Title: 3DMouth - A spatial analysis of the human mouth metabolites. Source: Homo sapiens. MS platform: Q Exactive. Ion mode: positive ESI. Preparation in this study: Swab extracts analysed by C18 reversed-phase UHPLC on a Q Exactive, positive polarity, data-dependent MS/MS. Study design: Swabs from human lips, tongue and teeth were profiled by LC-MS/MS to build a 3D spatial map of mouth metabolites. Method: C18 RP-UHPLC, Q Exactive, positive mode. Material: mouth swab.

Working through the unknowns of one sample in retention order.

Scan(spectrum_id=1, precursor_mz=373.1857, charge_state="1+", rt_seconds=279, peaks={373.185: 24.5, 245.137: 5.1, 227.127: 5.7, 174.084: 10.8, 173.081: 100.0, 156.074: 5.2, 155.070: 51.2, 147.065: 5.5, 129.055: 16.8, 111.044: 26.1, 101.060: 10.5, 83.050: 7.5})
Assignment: C18H29O8+; most likely C18H28O8 as [M+H]+. No structure assigned.
Annotated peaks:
  83.050: C5H7O+
  101.060: C5H9O2+
  111.044: C6H7O2+
  129.055: C6H9O3+
  147.065: C6H11O4+
  173.081: C8H13O4+
  227.127: C12H19O4+ (C6H10O4 lost)
  245.137: C12H21O5+ (C6H8O3 lost)
  373.185: C18H29O8+ (precursor)
Candidates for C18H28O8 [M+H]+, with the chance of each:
  O=C1CCCCC(=O)OCCOC(=O)CCCCC(=O)OCCCCO1 (in silico) (12%)
  O=C1CCCCC(=O)OCCCCOC(=O)CCC(=O)OCCCCO1 (in silico) (3%)
  not listed (85%)

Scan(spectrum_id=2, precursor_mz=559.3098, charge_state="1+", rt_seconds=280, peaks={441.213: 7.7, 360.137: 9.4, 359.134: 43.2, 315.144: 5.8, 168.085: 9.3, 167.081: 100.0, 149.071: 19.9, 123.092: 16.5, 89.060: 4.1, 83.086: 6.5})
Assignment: By mass alone: 123.092 C7H11N2+, 83.086 C6H11+.

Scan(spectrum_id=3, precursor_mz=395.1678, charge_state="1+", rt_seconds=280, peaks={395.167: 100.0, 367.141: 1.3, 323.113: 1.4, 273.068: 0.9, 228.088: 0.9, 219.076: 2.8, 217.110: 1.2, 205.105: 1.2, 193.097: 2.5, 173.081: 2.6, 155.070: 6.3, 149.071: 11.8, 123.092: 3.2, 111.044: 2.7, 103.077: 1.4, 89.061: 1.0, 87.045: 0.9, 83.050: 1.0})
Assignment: The ion is C18H28NaO8+. This ion alone may not settle the call.

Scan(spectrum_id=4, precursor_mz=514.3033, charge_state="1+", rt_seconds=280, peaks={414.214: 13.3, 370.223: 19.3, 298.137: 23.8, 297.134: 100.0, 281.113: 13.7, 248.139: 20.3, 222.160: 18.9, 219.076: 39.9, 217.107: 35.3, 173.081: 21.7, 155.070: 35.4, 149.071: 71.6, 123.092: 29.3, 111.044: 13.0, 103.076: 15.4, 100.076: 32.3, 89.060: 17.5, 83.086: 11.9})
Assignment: Tentative composition C27H40N5O5+.
Annotated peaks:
  83.086: C6H11+
  100.076: C5H10NO+
  103.076: C5H11O2+
  111.044: C6H7O2+
  123.092: C7H11N2+
  149.071: C8H9N2O+
  173.081: C8H13O4+
  219.076: C11H11N2O3+
  222.160: C12H20N3O+
  248.139: C13H18N3O2+
  281.113: C13H17N2O5+
  297.134: C16H17N4O2+
  370.223: C20H28N5O2+ (C7H12O3 lost)
  414.214: C21H28N5O4+ (C6H12O lost)

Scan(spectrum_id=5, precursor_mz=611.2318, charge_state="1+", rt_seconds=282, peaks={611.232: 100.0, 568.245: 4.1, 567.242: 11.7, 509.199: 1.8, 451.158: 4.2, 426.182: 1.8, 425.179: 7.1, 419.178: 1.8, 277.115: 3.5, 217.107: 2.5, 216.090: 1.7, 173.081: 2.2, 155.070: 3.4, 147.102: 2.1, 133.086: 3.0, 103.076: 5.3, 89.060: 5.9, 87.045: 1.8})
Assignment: Mass differences fit CO2 to 567.242. By mass alone: 89.060 C4H9O2+, 87.045 C4H7O2+.

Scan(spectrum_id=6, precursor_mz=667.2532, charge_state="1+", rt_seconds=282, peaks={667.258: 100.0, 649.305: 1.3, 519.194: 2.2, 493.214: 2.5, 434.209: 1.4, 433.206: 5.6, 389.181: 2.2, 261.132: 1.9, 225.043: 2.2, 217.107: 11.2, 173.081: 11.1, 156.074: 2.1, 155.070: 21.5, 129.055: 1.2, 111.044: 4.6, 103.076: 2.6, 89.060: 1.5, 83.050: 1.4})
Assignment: By mass alone: 89.060 C4H9O2+, 83.050 C5H7O+.

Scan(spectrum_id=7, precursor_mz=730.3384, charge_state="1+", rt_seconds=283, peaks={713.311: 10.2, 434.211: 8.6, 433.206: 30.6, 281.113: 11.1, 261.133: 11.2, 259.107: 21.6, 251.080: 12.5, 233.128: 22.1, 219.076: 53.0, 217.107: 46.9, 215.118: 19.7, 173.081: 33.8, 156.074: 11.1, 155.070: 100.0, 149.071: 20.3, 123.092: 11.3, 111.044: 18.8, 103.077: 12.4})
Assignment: Tentative formulas, best first: C29H48N9O13+ 0.43. Mass differences fit NH3 to 713.311. By mass alone: 123.092 C7H11N2+.

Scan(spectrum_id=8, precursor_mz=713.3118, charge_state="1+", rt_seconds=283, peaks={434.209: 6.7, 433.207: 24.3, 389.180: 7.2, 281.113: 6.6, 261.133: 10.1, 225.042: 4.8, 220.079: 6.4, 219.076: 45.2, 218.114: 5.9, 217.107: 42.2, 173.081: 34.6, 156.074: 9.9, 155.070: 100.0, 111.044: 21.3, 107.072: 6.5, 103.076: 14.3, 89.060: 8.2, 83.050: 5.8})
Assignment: By mass alone: 89.060 C4H9O2+, 83.050 C5H7O+.

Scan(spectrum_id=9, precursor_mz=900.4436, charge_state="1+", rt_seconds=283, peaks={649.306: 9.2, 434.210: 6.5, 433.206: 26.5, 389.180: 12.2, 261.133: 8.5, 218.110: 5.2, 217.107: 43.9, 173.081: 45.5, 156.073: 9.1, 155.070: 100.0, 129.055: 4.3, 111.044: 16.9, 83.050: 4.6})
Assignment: C40H70NO21+; most likely C40H66O21 as [M+NH4]+. No structure assigned.
Annotated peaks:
  83.050: C5H7O+
  111.044: C6H7O2+
  129.055: C6H9O3+
  173.081: C8H13O4+
  217.107: C10H17O5+
  261.133: C12H21O6+
  389.180: C18H29O9+
  433.206: C20H33O10+
  649.306: C30H49O15+

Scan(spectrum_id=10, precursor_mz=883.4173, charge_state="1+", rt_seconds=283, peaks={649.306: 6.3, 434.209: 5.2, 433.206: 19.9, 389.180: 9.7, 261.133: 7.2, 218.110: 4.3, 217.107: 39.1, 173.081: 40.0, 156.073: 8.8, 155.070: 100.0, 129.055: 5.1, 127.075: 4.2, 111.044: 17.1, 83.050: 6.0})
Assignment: Tentative composition C40H67O21+.
Annotated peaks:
  83.050: C5H7O+
  111.044: C6H7O2+
  127.075: C7H11O2+
  129.055: C6H9O3+
  173.081: C8H13O4+
  217.107: C10H17O5+
  261.133: C12H21O6+
  389.180: C18H29O9+
  433.206: C20H33O10+
  649.306: C30H49O15+

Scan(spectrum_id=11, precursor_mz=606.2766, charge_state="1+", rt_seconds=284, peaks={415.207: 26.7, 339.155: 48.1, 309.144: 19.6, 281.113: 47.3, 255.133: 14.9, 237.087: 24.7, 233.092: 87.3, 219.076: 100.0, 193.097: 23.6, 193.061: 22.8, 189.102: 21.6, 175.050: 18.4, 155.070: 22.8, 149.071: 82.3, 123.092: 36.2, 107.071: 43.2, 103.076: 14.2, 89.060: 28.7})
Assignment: Tentative composition C28H40N5O10+.
Annotated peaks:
  89.060: C4H9O2+
  103.076: C5H11O2+
  107.071: C4H11O3+
  123.092: C7H11N2+
  149.071: C8H9N2O+
  175.050: C9H7N2O2+
  189.102: C11H13N2O+
  193.061: C9H9N2O3+
  193.097: C10H13N2O2+
  219.076: C11H11N2O3+
  233.092: C12H13N2O3+
  237.087: C11H13N2O4+
  255.133: C12H19N2O4+
  281.113: C13H17N2O5+
  309.144: C15H21N2O5+
  339.155: C16H23N2O6+
  415.207: C19H31N2O8+ (C9H9N3O2 lost)

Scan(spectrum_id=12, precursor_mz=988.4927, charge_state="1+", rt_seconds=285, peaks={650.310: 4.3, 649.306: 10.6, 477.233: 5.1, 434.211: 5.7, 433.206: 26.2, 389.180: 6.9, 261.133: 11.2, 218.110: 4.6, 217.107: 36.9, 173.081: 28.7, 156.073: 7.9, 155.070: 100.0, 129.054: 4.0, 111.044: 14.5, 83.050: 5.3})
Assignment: C44H78NO23+; most likely C44H74O23 as [M+NH4]+. No structure assigned.
Annotated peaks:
  83.050: C5H7O+
  111.044: C6H7O2+
  129.054: C6H9O3+
  173.081: C8H13O4+
  217.107: C10H17O5+
  261.133: C12H21O6+
  389.180: C18H29O9+
  433.206: C20H33O10+
  477.233: C22H37O11+
  649.306: C30H49O15+

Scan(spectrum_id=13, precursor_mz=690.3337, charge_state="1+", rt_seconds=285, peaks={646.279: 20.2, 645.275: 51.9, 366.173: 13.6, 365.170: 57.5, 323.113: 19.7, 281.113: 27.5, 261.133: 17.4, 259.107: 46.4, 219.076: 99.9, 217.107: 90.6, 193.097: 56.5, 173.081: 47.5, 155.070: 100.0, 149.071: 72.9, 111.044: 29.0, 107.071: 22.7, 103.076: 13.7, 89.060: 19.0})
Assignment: Mass differences fit C2H7N to 645.275. By mass alone: 107.071 C4H11O3+, 89.060 C4H9O2+.

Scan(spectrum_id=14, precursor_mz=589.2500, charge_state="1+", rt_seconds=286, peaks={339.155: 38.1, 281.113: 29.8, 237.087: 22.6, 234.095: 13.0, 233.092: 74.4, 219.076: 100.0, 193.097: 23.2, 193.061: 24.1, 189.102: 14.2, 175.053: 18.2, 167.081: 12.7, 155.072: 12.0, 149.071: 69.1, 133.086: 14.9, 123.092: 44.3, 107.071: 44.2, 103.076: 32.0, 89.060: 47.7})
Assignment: By mass alone: 123.092 C7H11N2+, 107.071 C4H11O3+, 89.060 C4H9O2+.

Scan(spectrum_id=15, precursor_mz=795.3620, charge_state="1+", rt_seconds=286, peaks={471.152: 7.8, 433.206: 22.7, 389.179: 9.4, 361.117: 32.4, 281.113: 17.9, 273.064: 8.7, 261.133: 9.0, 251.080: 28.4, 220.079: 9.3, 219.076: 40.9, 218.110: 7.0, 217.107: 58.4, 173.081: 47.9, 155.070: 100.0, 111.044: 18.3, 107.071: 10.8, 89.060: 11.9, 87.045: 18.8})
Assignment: By mass alone: 107.071 C4H11O3+, 89.060 C4H9O2+, 87.045 C4H7O2+.
